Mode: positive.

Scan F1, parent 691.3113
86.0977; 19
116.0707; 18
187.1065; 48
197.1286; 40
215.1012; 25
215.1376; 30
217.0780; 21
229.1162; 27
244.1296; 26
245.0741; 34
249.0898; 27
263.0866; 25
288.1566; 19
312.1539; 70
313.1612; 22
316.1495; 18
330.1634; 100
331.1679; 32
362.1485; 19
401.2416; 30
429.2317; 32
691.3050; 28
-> Best ion formula, uncertain: C28H47N6O14+. (p = 0.51). It comes off at 2.2 min.
Peak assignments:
- 86.0977 C5H12N+
- 116.0707 C5H10NO2+
- 197.1286 C10H17N2O2+
- 244.1296 C10H18N3O4+

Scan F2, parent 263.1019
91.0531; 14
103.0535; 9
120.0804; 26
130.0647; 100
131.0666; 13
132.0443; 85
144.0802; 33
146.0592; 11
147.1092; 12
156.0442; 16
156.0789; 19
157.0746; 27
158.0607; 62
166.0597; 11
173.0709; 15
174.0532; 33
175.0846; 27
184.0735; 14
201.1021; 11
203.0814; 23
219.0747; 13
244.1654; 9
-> Mass differences fit C2H4O2 to 203.0814. Candidate ion formulas, none certain: C13H15N2O4+ (score 0.86, explains 90%). Top candidate: [M+H]+ of C13H14N2O4. Under C13H15N2O4+: main product ions: 219.0747 C11H11N2O3+, 203.0814 C11H11N2O2+, 201.1021 C12H13N2O+, 174.0532 C10H8NO2+, 173.0709 C10H9N2O+, 158.0607 C10H8NO+, 157.0746 C10H9N2+, 156.0442 C10H6NO+, 146.0592 C9H8NO+, 144.0802 C10H10N+, 132.0443 C8H6NO+, 130.0647 C9H8N+, 120.0804 C8H10N+, 103.0535 C8H7+, 91.0531 C7H7+. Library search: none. It comes off at 2.2 min.

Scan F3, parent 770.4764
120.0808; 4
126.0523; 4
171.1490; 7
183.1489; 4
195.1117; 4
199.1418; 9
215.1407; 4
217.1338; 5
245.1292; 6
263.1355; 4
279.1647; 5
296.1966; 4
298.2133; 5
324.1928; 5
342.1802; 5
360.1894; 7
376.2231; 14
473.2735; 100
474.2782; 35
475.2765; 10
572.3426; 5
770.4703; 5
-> Likely formula C40H63N7O8 ([M+H]+, ion C40H64N7O8+). A better scan would help confirm this. (p = 0.77). It comes off at 4.3 min.
Candidates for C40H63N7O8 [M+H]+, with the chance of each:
- CC(C)CC(NC(=O)C(Cc1ccccc1)NC(=O)C1CCCN1C(=O)C1CCCN1C(=O)C(NC(=O)C(NC(=O)C(N)C(C)C)C(C)C)C(C)C)C(=O)O (in silico), p=0.11
- none of these, p=0.89
Peak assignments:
- 120.0808 C8H10N+
- 171.1490 C9H19N2O+
- 183.1489 C10H19N2O+
- 217.1338 C13H17N2O+
- 245.1292 C14H17N2O2+
- 279.1647 C10H23N4O5+

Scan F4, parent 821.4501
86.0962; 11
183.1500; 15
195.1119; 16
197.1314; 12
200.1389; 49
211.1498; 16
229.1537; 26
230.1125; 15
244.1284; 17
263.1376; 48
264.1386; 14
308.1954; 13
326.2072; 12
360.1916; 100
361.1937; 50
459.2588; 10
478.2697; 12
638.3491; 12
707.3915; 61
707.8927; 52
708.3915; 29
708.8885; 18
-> Low-mass fragments fit 86.0962 C5H12N+. No confident formula. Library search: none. It comes off at 4.3 min.

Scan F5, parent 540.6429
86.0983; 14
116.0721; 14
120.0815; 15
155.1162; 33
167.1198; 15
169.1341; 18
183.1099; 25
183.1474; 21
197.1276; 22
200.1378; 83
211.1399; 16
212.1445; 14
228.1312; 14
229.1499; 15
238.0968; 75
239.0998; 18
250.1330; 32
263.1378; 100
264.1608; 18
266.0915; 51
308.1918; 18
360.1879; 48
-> Low-mass fragments fit 167.1198 C9H15N2O+, 116.0721 C5H10NO2+, 86.0983 C5H12N+. No confident formula. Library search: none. It comes off at 4.3 min.

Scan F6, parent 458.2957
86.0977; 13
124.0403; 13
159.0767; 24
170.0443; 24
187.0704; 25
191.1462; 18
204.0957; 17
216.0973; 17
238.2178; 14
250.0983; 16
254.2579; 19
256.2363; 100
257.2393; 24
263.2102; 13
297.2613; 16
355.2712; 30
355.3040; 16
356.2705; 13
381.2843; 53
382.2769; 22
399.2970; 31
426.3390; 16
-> Low-mass fragments fit 86.0977 C5H12N+. No confident formula. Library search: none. It comes off at 4.5 min.

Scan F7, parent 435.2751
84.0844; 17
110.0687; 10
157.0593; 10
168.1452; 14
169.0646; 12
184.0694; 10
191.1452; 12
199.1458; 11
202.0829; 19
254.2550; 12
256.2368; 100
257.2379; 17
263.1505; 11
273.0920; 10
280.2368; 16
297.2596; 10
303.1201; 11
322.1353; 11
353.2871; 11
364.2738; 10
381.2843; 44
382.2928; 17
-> No confident formula. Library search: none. It comes off at 4.6 min.

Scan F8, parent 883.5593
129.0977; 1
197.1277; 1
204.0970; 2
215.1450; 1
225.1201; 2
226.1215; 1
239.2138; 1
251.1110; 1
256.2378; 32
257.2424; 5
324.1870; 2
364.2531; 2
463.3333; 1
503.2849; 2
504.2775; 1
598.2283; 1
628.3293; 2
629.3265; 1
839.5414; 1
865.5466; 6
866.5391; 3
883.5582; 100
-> Best ion formula, uncertain: C41H75N10O11+. (p = 0.60). It comes off at 4.6 min.
Candidates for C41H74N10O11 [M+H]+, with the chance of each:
- Fusaricidin A, CC1NC(=O)C(CC(N)=O)NC(=O)C(C(C)O)NC(=O)C(C(C)C)NC(=O)C(C(C)C)NC(=O)C(NC(=O)CC(O)CCCCCCCCCCCCNC(=N)N)C(C)OC1=O, p=0.44
- none of these, p=0.56
Peak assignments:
- 256.2378 C14H30N3O+
- 628.3293 C27H46N7O10+
- 629.3265 C26H45N8O10+
- 865.5466 C41H73N10O10+
- 866.5391 C41H72N9O11+
- 883.5582 precursor

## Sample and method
Source given for the study: environmental samples
Instrument: maXis
Preparation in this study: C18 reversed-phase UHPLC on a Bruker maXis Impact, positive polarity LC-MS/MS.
Setting: cave
Material: bacterial isolate
Study: Cave Bacteria Metabolic Profiling
Accession: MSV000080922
